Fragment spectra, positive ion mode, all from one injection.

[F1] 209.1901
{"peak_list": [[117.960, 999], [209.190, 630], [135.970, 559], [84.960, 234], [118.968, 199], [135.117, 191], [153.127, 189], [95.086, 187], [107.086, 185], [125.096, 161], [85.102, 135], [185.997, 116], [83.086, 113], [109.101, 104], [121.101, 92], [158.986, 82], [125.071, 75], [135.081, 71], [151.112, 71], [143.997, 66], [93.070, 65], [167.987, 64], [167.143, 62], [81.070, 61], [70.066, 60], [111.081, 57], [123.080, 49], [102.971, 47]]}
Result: Ion formula probably C14H25O+. Retention 11.1 min.

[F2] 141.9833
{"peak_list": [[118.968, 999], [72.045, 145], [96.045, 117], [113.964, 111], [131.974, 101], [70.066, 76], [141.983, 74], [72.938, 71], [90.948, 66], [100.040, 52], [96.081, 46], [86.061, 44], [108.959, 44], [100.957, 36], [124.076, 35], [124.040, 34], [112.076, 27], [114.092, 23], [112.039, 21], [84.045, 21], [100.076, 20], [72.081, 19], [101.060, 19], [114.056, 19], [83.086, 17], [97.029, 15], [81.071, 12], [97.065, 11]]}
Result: Likely chromium adduct ion: CrC2H6N2O2+. Retention 11.7 min.

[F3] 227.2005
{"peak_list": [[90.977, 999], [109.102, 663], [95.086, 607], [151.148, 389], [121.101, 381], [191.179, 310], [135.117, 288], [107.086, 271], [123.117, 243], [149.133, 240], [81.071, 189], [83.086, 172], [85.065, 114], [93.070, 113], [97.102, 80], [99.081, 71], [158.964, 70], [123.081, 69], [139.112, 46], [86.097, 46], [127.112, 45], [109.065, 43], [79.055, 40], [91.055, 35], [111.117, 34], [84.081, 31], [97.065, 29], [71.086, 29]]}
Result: Likely formula C14H26O2 ([M+H]+, ion C14H27O2+). Retention 11.4 min.
Assigned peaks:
- 79.055 C6H7+ (C8H20O2 lost)
- 81.071 C6H9+ (C8H18O2 lost)
- 83.086 C6H11+ (C8H16O2 lost)
- 85.065 C5H9O+ (C9H18O lost)
- 93.070 C7H9+ (C7H18O2 lost)
- 95.086 C7H11+ (C7H16O2 lost)
- 97.102 C7H13+ (C7H14O2 lost)
- 99.081 C6H11O+ (C8H16O lost)
- 107.086 C8H11+ (C6H16O2 lost)
- 109.065 C7H9O+ (C7H18O lost)
- 109.102 C8H13+ (C6H14O2 lost)
- 121.101 C9H13+ (C5H14O2 lost)
- 123.081 C8H11O+ (C6H16O lost)
- 123.117 C9H15+ (C5H12O2 lost)
- 127.112 C8H15O+ (C6H12O lost)
- 139.112 C9H15O+ (C5H12O lost)
- 149.133 C11H17+ (C3H10O2 lost)
- 151.148 C11H19+ (C3H8O2 lost)
- 191.179 C14H23+ (2 H2O lost)

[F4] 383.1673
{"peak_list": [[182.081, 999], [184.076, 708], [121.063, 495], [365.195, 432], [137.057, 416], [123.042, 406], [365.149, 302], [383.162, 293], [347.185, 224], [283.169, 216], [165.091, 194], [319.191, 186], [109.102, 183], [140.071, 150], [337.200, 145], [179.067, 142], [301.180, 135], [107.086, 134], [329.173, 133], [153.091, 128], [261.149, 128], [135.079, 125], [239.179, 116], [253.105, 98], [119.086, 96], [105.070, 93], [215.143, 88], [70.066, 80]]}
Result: Small ions: 140.071 C7H10NO2+, 119.086 C9H11+, 109.102 C8H13+, 107.086 C8H11+, 105.070 C8H9+, 70.066 C4H8N+. Retention 11.3 min.

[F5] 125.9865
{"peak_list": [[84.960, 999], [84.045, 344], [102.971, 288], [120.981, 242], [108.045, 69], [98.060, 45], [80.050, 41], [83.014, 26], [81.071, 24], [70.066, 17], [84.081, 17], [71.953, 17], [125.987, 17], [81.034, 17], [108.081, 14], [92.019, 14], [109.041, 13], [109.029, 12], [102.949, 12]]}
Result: Likely calcium adduct ion: CaC3H4NO2+. Retention 11.4 min.

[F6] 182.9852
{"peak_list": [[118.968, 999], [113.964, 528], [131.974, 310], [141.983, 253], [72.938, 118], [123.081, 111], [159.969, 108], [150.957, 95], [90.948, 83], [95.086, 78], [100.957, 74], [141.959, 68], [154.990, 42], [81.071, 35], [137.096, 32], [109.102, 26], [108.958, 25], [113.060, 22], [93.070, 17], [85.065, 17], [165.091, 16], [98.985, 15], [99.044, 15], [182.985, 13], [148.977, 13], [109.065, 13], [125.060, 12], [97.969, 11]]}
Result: Reads as inorganic or metal-containing ion. Retention 11.3 min.

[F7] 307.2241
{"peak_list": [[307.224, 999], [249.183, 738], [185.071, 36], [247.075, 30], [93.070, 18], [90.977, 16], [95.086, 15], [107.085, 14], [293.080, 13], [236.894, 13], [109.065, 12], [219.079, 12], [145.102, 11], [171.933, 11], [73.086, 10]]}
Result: Likely formula C17H32O3 ([M+Na]+, ion C17H32NaO3+). Retention 11.2 min.
Assigned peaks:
- 249.183 C14H26NaO2+ (C3H6O lost)
- 307.224 C17H32NaO3+ precursor

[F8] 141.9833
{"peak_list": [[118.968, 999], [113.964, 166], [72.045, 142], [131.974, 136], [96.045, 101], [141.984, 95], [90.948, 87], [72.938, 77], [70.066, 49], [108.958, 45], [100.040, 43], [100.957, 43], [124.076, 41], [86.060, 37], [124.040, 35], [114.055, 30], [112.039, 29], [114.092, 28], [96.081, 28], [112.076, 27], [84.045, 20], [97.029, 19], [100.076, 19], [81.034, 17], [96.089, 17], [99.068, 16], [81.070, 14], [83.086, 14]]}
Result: Likely chromium adduct ion: CrC2H6N2O2+. Retention 11.3 min.

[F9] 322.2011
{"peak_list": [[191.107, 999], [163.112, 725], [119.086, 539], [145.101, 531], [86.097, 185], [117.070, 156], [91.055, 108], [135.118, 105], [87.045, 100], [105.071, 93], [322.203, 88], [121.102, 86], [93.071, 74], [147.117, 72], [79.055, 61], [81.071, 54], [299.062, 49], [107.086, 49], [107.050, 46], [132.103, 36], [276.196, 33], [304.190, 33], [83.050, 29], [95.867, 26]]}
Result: Likely CFA-L-isoleucine, CCC1C=C(C(=O)NC(C(=O)O)C(C)CC)C2CCC(=O)C2C1 or a close isomer (C18H27NO4, [M+H]+). Retention 11.6 min.
Structure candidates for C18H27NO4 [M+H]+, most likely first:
- CFA-L-isoleucine, CCC1C=C(C(=O)NC(C(=O)O)C(C)CC)C2CCC(=O)C2C1 44%
- not listed 56%
Assigned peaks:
- 79.055 C6H7+
- 81.071 C6H9+
- 86.097 C5H12N+
- 87.045 C4H7O2+
- 91.055 C7H7+
- 93.071 C7H9+
- 105.071 C8H9+
- 107.050 C7H7O+
- 107.086 C8H11+
- 117.070 C9H9+
- 119.086 C9H11+
- 121.102 C9H13+
- 135.118 C10H15+ (C8H13NO4 lost)
- 145.101 C11H13+ (C7H15NO4 lost)
- 147.117 C11H15+ (C7H13NO4 lost)
- 163.112 C11H15O+ (C7H13NO3 lost)
- 191.107 C12H15O2+ (C6H13NO2 lost)
- 322.203 C18H28NO4+ precursor

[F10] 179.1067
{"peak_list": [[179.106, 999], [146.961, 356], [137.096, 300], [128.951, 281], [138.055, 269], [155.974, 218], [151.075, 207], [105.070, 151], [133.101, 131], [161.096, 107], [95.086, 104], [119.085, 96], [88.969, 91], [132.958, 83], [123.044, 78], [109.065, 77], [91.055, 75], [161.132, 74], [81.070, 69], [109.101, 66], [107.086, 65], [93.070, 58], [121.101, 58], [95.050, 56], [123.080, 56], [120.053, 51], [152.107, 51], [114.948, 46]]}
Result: Likely formula C11H14O2 ([M+H]+, ion C11H15O2+). Retention 11.1 min.
Assigned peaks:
- 81.070 C6H9+ (C5H6O2 lost)
- 91.055 C7H7+ (C4H8O2 lost)
- 93.070 C7H9+ (C4H6O2 lost)
- 95.050 C6H7O+ (C5H8O lost)
- 95.086 C7H11+ (C4H4O2 lost)
- 105.070 C8H9+ (C3H6O2 lost)
- 107.086 C8H11+ (C3H4O2 lost)
- 109.065 C7H9O+ (C4H6O lost)
- 109.101 C8H13+ (C3H2O2 lost)
- 119.085 C9H11+ (C2H4O2 lost)
- 121.101 C9H13+ (C2H2O2 lost)
- 123.044 C7H7O2+ (C4H8 lost)
- 123.080 C8H11O+ (C3H4O lost)
- 133.101 C10H13+ (CH2O2 lost)
- 137.096 C9H13O+ (C2H2O lost)
- 151.075 C9H11O2+ (C2H4 lost)
- 161.096 C11H13O+ (H2O lost)
- 179.106 C11H15O2+ precursor

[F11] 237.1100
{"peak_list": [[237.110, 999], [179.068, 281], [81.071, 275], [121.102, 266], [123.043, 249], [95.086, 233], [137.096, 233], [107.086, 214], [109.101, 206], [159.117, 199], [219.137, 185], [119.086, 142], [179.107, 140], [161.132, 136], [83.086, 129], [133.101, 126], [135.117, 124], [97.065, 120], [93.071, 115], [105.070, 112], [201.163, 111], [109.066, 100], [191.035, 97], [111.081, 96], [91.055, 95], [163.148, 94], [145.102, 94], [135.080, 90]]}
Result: Ion formula probably C11H18NaO4+. This scan alone may not settle the call. Retention 11.5 min.
Assigned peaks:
- 81.071 C6H9+ (C5H9NaO4 lost)
- 83.086 C6H11+ (C5H7NaO4 lost)
- 91.055 C7H7+ (C4H11NaO4 lost)
- 93.071 C7H9+ (C4H9NaO4 lost)
- 95.086 C7H11+ (C4H7NaO4 lost)
- 97.065 C6H9O+ (C5H9NaO3 lost)
- 105.070 C8H9+ (C3H9NaO4 lost)
- 107.086 C8H11+ (C3H7NaO4 lost)
- 109.066 C7H9O+ (C4H9NaO3 lost)
- 109.101 C8H13+ (C3H5NaO4 lost)
- 111.081 C7H11O+ (C4H7NaO3 lost)
- 119.086 C9H11+ (C2H7NaO4 lost)
- 121.102 C9H13+ (C2H5NaO4 lost)
- 123.043 C5H8NaO2+ (C6H10O2 lost)
- 133.101 C10H13+ (CH5NaO4 lost)
- 135.080 C9H11O+ (C2H7NaO3 lost)
- 135.117 C10H15+ (CH3NaO4 lost)
- 137.096 C9H13O+ (C2H5NaO3 lost)
- 145.102 C11H13+ (H5NaO4 lost)
- 179.068 C8H12NaO3+ (C3H6O lost)
- 179.107 C11H15O2+ (H3NaO2 lost)
- 237.110 C11H18NaO4+ precursor

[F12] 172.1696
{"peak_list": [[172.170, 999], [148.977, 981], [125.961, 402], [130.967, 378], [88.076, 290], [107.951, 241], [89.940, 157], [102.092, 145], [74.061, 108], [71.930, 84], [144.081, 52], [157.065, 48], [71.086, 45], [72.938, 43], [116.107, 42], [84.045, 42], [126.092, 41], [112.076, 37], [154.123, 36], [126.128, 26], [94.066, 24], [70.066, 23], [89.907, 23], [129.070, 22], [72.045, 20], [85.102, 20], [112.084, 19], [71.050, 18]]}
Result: Likely formula C10H21NO ([M+H]+, ion C10H22NO+). Much of the strong signal is not assigned to this ion. Retention 11.1 min.

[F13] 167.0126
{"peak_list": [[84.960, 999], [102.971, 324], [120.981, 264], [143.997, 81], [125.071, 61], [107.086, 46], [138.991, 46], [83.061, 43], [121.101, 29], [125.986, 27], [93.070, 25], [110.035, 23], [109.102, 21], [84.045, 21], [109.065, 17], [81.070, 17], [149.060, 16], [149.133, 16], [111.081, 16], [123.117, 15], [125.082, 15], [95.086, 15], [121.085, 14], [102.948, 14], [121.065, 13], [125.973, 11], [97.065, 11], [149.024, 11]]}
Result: Reads as inorganic or metal-containing ion. Retention 11.4 min.

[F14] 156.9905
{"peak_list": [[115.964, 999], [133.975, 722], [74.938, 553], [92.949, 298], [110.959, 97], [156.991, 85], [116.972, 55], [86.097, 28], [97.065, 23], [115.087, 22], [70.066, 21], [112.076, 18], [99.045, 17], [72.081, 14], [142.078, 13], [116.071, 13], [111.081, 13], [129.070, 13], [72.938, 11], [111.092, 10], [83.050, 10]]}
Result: Reads as inorganic or metal-containing ion. Retention 11.1 min.

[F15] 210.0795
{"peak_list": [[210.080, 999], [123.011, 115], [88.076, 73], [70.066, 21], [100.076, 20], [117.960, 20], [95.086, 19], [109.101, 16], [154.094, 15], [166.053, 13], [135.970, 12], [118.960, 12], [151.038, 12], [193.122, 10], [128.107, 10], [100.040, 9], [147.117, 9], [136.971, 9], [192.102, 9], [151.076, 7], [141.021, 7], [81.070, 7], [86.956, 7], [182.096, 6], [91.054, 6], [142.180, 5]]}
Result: [M+H]+ of C7H15NO4S; a weak lead is 3[N-Morpholino]propane sulfonic acid, O=S(=O)(O)CCCN1CCOCC1 or something close to it. Retention 11.4 min.
Structure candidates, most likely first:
- 3[N-Morpholino]propane sulfonic acid, O=S(=O)(O)CCCN1CCOCC1 as [M+H]+ 26%
- 3-[bis(2-hydroxyethyl)amino]propane-1-sulfonic acid, O=S(=O)(O)CCCN(CCO)CCO as [M+H-H2O]+ 7%
- not listed 67%
Assigned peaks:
- 70.066 C4H8N+ (C3H8O4S lost)
- 81.070 C6H9+ (CH7NO4S lost)
- 88.076 C4H10NO+ (C3H6O3S lost)
- 91.054 C7H7+ (H9NO4S lost)
- 95.086 C7H11+ (H5NO4S lost)
- 100.040 C4H6NO2+ (C3H10O2S lost)
- 100.076 C5H10NO+ (C2H6O3S lost)
- 123.011 C3H7O3S+ (C4H9NO lost)
- 128.107 C7H14NO+ (H2O3S lost)
- 141.021 C3H9O4S+ (C4H7N lost)
- 166.053 C5H12NO3S+ (C2H4O lost)
- 210.080 C7H16NO4S+ precursor

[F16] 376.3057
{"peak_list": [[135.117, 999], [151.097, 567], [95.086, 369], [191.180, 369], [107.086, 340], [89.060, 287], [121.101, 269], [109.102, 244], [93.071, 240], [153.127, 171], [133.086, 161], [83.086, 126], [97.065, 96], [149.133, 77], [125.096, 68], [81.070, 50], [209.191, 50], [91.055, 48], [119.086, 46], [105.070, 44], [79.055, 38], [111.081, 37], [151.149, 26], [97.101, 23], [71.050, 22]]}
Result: Likely formula C20H38O5 ([M+NH4]+, ion C20H42NO5+). Retention 11.3 min.
Assigned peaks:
- 81.070 C6H9+
- 83.086 C6H11+
- 91.055 C7H7+
- 93.071 C7H9+
- 95.086 C7H11+
- 97.065 C6H9O+
- 105.070 C8H9+
- 107.086 C8H11+
- 109.102 C8H13+
- 119.086 C9H11+
- 121.101 C9H13+
- 125.096 C8H13O+
- 135.117 C10H15+
- 149.133 C11H17+
- 151.097 C6H15O4+
- 153.127 C10H17O+
- 191.180 C14H23+ (C6H19NO5 lost)

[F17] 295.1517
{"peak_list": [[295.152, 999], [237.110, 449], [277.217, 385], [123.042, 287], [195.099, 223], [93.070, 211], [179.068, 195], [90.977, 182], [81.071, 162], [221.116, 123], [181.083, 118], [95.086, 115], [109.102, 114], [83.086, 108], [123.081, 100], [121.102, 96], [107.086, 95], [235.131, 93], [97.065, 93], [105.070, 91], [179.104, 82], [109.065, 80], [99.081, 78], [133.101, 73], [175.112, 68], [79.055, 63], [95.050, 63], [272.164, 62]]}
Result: Likely formula C14H24O5 ([M+Na]+, ion C14H24NaO5+). This scan alone may not settle the call. Retention 11.6 min.
Assigned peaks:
- 79.055 C6H7+
- 81.071 C6H9+
- 83.086 C6H11+
- 93.070 C7H9+
- 95.050 C6H7O+
- 95.086 C7H11+
- 97.065 C6H9O+ (C8H15NaO4 lost)
- 99.081 C6H11O+ (C8H13NaO4 lost)
- 105.070 C8H9+ (C6H15NaO5 lost)
- 107.086 C8H11+ (C6H13NaO5 lost)
- 109.065 C7H9O+ (C7H15NaO4 lost)
- 109.102 C8H13+ (C6H11NaO5 lost)
- 121.102 C9H13+ (C5H11NaO5 lost)
- 123.042 C5H8NaO2+ (C9H16O3 lost)
- 123.081 C8H11O+ (C6H13NaO4 lost)
- 133.101 C10H13+ (C4H11NaO5 lost)
- 175.112 C12H15O+ (C2H9NaO4 lost)
- 179.068 C8H12NaO3+ (C6H12O2 lost)
- 179.104 C9H16NaO2+ (C5H8O3 lost)
- 181.083 C8H14NaO3+ (C6H10O2 lost)
- 195.099 C9H16NaO3+ (C5H8O2 lost)
- 221.116 C11H18NaO3+ (C3H6O2 lost)
- 235.131 C12H20NaO3+ (C2H4O2 lost)
- 237.110 C11H18NaO4+ (C3H6O lost)
- 295.152 C14H24NaO5+ precursor

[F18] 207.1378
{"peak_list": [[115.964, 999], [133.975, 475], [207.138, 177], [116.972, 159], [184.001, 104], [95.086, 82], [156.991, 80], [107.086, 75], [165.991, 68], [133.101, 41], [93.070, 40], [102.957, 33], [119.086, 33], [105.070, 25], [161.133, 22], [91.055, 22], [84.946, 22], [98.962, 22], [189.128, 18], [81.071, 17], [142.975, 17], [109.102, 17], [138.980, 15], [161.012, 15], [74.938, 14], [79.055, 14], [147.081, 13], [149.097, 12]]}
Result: Ion formula probably C13H19O2+. Much of the strong signal is not assigned to this ion. Retention 11.6 min.

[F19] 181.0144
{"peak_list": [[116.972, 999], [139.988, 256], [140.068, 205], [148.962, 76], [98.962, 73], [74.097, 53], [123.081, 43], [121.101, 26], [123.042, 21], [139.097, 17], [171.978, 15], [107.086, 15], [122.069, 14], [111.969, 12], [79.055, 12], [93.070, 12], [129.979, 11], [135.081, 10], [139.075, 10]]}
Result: Reads as inorganic or metal-containing ion. Retention 11.4 min.

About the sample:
Instrument: Q Exactive
Sample: run type: blank
Project: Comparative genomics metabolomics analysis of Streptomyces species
